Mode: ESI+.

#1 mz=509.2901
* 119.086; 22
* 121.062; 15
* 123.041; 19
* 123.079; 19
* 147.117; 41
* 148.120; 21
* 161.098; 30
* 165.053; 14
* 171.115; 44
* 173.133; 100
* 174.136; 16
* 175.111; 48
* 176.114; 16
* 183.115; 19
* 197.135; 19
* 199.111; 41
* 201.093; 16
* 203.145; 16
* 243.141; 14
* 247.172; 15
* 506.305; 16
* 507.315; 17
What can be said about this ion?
Best ion formula, uncertain: C31H41O6+. It comes off at 5.6 min.
Annotated peaks: 119.086: C9H11+; 147.117: C11H15+; 165.053: C9H9O3+; 175.111: C12H15O+; 183.115: C14H15+; 199.111: C14H15O+

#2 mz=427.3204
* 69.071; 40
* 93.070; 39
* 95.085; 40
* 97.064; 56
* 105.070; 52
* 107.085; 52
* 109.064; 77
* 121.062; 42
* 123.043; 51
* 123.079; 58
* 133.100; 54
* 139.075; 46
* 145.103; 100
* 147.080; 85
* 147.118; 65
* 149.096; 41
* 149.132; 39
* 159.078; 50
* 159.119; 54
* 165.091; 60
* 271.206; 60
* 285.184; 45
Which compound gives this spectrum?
Best ion formula, uncertain: C28H43O3+. It comes off at 5.6 min.
Annotated peaks: 69.071: C5H9+; 93.070: C7H9+; 95.085: C7H11+; 97.064: C6H9O+; 105.070: C8H9+; 107.085: C8H11+; 109.064: C7H9O+; 133.100: C10H13+; 139.075: C8H11O2+; 147.080: C10H11O+; 149.096: C10H13O+; 149.132: C11H17+; 165.091: C10H13O2+; 271.206: C19H27O+; 285.184: C19H25O2+

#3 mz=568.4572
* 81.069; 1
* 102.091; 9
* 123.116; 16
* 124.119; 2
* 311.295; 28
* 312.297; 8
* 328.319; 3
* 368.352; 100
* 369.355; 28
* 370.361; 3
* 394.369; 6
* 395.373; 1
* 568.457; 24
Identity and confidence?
C33H62NO6+; most likely C33H61NO6 as [M+H]+. No structure assigned. It comes off at 5.6 min.
Annotated peaks: 102.091: C5H12NO+; 123.116: C9H15+; 311.295: C20H39O2+; 368.352: C23H46NO2+; 394.369: C25H48NO2+; 568.457: precursor
Candidates for C33H61NO6 [M+H]+, with the chance of each: CCCCCCCCCCCCCCCCCC(=O)OCCN1C(C)(C)CC(OC(=O)CCC(=O)O)CC1(C)C (in silico) 0.21; other 0.79

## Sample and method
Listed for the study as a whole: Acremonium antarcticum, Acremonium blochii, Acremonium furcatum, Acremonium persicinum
Acquired on: impact HD
Preparation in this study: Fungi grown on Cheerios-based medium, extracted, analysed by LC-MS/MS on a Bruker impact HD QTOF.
Method: LC-MS/MS, Bruker impact HD
Medium: Cheerios-based medium
Study: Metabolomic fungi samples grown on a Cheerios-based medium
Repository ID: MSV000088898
